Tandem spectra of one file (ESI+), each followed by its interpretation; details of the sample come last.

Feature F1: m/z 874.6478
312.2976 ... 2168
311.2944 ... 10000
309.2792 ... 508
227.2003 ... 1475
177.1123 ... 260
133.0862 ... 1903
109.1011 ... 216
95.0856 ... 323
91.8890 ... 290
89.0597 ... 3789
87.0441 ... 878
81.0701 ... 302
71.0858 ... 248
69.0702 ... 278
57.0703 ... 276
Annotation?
Likely formula C44H88O15 ([M+NH4]+, ion C44H92NO15+). (p = 0.87). Eluted at 7.3 min.
Peak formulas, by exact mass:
311.2944 C20H39O2+
309.2792 C20H37O2+
227.2003 C14H27O2+
133.0862 C6H13O3+
89.0597 C4H9O2+
87.0441 C4H7O2+
Chance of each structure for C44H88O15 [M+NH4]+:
CCCCCCCCCCCCCCCCCC(=O)OCCOCCOCCOCCOCCOCCOCCOCCOCCOCCOCCOCCOCCO (in silico) 22%
something else 78%

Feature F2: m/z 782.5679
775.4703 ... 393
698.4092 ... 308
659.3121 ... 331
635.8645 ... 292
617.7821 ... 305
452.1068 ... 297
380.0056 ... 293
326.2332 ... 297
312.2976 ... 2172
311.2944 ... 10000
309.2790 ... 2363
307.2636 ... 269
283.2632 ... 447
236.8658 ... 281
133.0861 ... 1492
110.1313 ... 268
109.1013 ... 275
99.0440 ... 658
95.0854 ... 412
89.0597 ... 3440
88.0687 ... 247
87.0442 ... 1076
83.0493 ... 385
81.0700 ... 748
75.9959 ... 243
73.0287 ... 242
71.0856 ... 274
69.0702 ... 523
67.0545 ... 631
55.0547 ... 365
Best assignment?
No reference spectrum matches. No confident formula. Small ions: 133.0861 C6H13O3+, 99.0440 C5H7O2+, 89.0597 C4H9O2+, 87.0442 C4H7O2+, 81.0700 C6H9+, 69.0702 C5H9+, 67.0545 C5H7+. Eluted at 7.3 min.

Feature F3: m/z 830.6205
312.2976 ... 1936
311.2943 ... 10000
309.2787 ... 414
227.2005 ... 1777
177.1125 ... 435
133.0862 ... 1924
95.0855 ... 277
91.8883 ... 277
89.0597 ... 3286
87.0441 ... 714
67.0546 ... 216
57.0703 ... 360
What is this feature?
Likely CCCCCCCCCCCCCCCCCC(=O)OCCOCCOCCOCCOCCOCCOCCOCCOCCOCCOCCOCCO or a close isomer (C42H84O14, [M+NH4]+). Likely class: Fatty Acyls. (p = 0.71). Eluted at 7.3 min.
Peak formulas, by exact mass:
311.2943 C20H39O2+
309.2787 C20H37O2+
227.2005 C14H27O2+
177.1125 C8H17O4+
133.0862 C6H13O3+
89.0597 C4H9O2+
87.0441 C4H7O2+
Chance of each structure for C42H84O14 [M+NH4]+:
CCCCCCCCCCCCCCCCCC(=O)OCCOCCOCCOCCOCCOCCOCCOCCOCCOCCOCCOCCO 71%
something else 29%

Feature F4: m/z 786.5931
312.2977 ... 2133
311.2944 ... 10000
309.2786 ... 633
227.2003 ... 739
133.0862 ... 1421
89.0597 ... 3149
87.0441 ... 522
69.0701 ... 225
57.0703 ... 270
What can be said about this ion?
Tentatively CCCCCCCCCCCCCCCCCC(=O)OCCOCCOCCOCCOCCOCCOCCOCCOCCOCCOCCO or a related isomer (C40H80O13, [M+NH4]+). Likely class: Fatty Acyls. (p = 0.67). Eluted at 7.3 min.
Peak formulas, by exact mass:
311.2944 C20H39O2+
309.2786 C20H37O2+
227.2003 C14H27O2+
133.0862 C6H13O3+
89.0597 C4H9O2+
87.0441 C4H7O2+
Chance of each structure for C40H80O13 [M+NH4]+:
CCCCCCCCCCCCCCCCCC(=O)OCCOCCOCCOCCOCCOCCOCCOCCOCCOCCOCCO 67%
something else 33%

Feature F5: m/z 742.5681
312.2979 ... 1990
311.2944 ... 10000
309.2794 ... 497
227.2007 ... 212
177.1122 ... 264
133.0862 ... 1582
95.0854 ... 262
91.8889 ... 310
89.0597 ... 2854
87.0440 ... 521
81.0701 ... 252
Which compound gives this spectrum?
Tentatively CCCCCCCCCCCCCCCCCC(=O)OCCOCCOCCOCCOCCOCCOCCOCCOCCOCCO or a related isomer (C38H76O12, [M+NH4]+). Likely class: Fatty Acyls. (p = 0.64). Eluted at 7.3 min.
Peak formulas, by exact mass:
311.2944 C20H39O2+
309.2794 C20H37O2+
133.0862 C6H13O3+
89.0597 C4H9O2+
87.0440 C4H7O2+
Chance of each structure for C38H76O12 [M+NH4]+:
CCCCCCCCCCCCCCCCCC(=O)OCCOCCOCCOCCOCCOCCOCCOCCOCCOCCO 64%
something else 36%

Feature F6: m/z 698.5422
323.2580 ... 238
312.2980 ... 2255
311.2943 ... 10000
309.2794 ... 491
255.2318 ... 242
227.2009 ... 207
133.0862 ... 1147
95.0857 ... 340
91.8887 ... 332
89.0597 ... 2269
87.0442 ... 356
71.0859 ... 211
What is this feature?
Likely CCCCCCCCCCCCCCCCCC(=O)OCCOCCOCCOCCOCCOCCOCCOCCOCCO or a close isomer (C36H72O11, [M+NH4]+). Likely class: Fatty Acyls. (p = 0.73). Eluted at 7.4 min.
Peak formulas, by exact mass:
311.2943 C20H39O2+
309.2794 C20H37O2+
133.0862 C6H13O3+
89.0597 C4H9O2+
Chance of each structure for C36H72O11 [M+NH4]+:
CCCCCCCCCCCCCCCCCC(=O)OCCOCCOCCOCCOCCOCCOCCOCCOCCO 73%
something else 27%

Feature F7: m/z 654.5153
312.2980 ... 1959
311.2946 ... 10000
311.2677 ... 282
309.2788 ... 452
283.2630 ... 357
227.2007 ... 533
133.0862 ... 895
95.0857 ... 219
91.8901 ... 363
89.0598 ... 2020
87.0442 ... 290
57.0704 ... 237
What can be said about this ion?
Likely CCCCCCCCCCCCCCCCCC(=O)OCCOCCOCCOCCOCCOCCOCCOCCO or a close isomer (C34H68O10, [M+NH4]+). Likely class: Fatty Acyls. (p = 0.72). Eluted at 7.4 min.
Peak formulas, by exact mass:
311.2946 C20H39O2+
309.2788 C20H37O2+
227.2007 C14H27O2+
Chance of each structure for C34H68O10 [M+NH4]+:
CCCCCCCCCCCCCCCCCC(=O)OCCOCCOCCOCCOCCOCCOCCOCCO 72%
something else 28%

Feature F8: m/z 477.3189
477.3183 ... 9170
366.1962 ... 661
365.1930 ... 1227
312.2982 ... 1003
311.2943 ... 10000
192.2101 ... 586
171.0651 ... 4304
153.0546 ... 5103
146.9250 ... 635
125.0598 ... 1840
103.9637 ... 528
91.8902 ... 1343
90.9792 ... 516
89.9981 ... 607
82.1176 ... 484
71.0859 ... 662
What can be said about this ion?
Likely formula C26H46O6 ([M+Na]+, ion C26H46NaO6+). A better scan would help confirm this. (p = 0.83). Eluted at 7.4 min.
Peak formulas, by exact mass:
477.3183 C26H46NaO6+ (precursor)
365.1930 C18H30NaO6+ (C8H16 lost)
311.2943 C20H39O2+ (C6H7NaO4 lost)
171.0651 C8H11O4+
153.0546 C8H9O3+
125.0598 C7H9O2+
90.9792 C3NaO2+
71.0859 C5H11+

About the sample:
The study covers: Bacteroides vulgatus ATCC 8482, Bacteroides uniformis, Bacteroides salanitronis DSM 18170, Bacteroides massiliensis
Mass spectrometer: Q Exactive
Preparation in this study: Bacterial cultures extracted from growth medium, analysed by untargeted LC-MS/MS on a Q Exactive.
Material: bacterial culture
Time: 72 h
Strain: Lactobacillus johnsonii
Treatment: bile acids added
Study: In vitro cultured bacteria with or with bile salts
Tags: Bile acids, Mono-culture
Repository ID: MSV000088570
